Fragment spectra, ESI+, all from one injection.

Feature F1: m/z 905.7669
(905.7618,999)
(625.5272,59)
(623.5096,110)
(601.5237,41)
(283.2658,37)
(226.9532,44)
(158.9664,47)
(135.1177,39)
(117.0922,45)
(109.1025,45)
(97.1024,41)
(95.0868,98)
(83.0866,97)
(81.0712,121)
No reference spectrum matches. Formula: undetermined. Low-mass fragments fit 135.1177 C10H15+. It comes off at 7.3 min.

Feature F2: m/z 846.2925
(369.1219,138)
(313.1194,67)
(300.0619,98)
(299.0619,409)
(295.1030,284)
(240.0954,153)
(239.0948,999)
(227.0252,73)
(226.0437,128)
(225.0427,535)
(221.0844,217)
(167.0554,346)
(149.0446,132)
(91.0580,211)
Likely siloxane background ion. It comes off at 6.7 min.

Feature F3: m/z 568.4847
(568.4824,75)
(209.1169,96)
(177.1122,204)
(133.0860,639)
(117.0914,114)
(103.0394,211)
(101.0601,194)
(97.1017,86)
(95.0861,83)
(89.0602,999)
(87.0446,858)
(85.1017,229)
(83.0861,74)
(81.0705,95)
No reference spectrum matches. Formula: undetermined. Low-mass fragments fit 133.0860 C6H13O3+, 117.0914 C6H13O2+, 103.0394 C4H7O3+, 101.0601 C5H9O2+, 97.1017 C7H13+, 95.0861 C7H11+, 89.0602 C4H9O2+, 87.0446 C4H7O2+, 85.1017 C6H13+, 83.0861 C6H11+, 81.0705 C6H9+. It comes off at 5.8 min.

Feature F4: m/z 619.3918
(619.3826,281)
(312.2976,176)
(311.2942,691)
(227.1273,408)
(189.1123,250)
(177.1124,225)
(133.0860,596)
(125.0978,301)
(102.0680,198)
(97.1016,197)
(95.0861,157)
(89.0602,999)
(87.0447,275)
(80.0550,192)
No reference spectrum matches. Formula: undetermined. Low-mass fragments fit 133.0860 C6H13O3+, 97.1016 C7H13+, 95.0861 C7H11+, 89.0602 C4H9O2+, 87.0447 C4H7O2+. It comes off at 5.1 min.

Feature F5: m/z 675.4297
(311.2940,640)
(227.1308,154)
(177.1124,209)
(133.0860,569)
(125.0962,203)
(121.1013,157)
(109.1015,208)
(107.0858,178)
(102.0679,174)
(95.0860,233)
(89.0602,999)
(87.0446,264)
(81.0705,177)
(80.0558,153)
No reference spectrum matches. Formula: undetermined. Low-mass fragments fit 109.1015 C8H13+, 107.0858 C8H11+, 95.0860 C7H11+, 89.0602 C4H9O2+, 87.0446 C4H7O2+, 81.0705 C6H9+. It comes off at 5.2 min.

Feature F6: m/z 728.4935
(523.3632,353) [C30H51O7+]
(415.2325,231) [C21H35O8+]
(397.2217,278) [C21H33O7+]
(227.1276,999) [C12H19O4+]
(189.1119,408) [C9H17O4+]
(173.1535,250) [C10H21O2+]
(125.0962,477)
(109.1014,238) [C8H13+]
(107.0858,198) [C8H11+]
(97.1016,322) [C7H13+]
(95.0859,289) [C7H11+]
(89.0602,317)
(87.0445,223) [C4H7O2+]
(81.0704,246) [C6H9+]
Tentative composition C39H70NO11+. It comes off at 5.7 min.

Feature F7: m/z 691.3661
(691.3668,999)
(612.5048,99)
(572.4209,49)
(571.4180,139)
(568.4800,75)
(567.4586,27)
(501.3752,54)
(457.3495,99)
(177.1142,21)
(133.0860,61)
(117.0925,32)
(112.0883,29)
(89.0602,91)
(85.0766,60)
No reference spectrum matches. Formula: undetermined. Low-mass fragments fit 89.0602 C4H9O2+, 85.0766 C4H9N2+. It comes off at 6.1 min.

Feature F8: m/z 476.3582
(442.3241,356)
(441.3205,999) [C25H45O6+ (H2O + NH3 lost)]
(314.2765,216)
(313.2734,873) [C19H37O3+ (C6H13NO4 lost)]
(203.0913,285) [C9H15O5+]
(185.0807,363) [C9H13O4+]
(133.0862,236)
(129.0547,247) [C6H9O3+]
(111.0443,381) [C6H7O2+]
(109.1015,222) [C8H13+]
(101.0601,248) [C5H9O2+]
(95.0860,309) [C7H11+]
(89.0602,393)
(81.0705,228) [C6H9+]
Tentative composition C25H50NO7+. It comes off at 5.8 min.

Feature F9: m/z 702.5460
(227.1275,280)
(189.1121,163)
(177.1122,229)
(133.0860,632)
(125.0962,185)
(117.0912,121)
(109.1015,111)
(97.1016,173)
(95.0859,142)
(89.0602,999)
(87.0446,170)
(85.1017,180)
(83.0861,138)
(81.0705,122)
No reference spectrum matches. Formula: undetermined. Low-mass fragments fit 117.0912 C6H13O2+, 109.1015 C8H13+, 97.1016 C7H13+, 95.0859 C7H11+, 89.0602 C4H9O2+, 87.0446 C4H7O2+, 85.1017 C6H13+, 83.0861 C6H11+, 81.0705 C6H9+. It comes off at 5.7 min.

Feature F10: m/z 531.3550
(531.3619,480)
(513.3422,339) [C28H49O8+ (H2O lost)]
(387.2380,321) [C20H35O7+ (C8H16O2 lost)]
(371.2431,466) [C20H35O6+ (C8H16O3 lost)]
(369.2267,330) [C20H33O6+ (C8H18O3 lost)]
(343.2475,375) [C19H35O5+ (C9H16O4 lost)]
(245.1383,363) [C12H21O5+]
(227.1275,768) [C12H19O4+]
(201.1484,296) [C11H21O3+]
(189.1121,908) [C9H17O4+]
(127.1118,379) [C8H15O+]
(125.0962,999)
(107.0859,280) [C8H11+]
(97.1016,717) [C7H13+]
Tentative composition C28H51O9+. It comes off at 5.4 min.

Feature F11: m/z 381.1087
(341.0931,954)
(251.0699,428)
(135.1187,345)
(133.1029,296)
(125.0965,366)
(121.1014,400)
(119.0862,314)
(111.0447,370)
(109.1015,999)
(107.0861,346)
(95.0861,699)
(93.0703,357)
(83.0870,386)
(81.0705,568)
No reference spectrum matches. Formula: undetermined. Low-mass fragments fit 119.0862 C9H11+, 111.0447 C6H7O2+, 109.1015 C8H13+, 107.0861 C8H11+, 95.0861 C7H11+, 93.0703 C7H9+, 81.0705 C6H9+. It comes off at 5.4 min.

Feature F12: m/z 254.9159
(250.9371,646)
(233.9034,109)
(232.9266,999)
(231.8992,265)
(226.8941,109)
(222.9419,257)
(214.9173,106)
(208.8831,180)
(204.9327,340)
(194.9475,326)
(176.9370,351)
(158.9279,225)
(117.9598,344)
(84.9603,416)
Likely inorganic or metal-containing ion. It comes off at 7.9 min.

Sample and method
Source given for the study: environmental samples
MS platform: Q-Exactive
Preparation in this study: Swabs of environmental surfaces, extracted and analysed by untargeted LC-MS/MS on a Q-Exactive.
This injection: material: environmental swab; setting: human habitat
Dataset: MS Human Habitat Group 2
Accession: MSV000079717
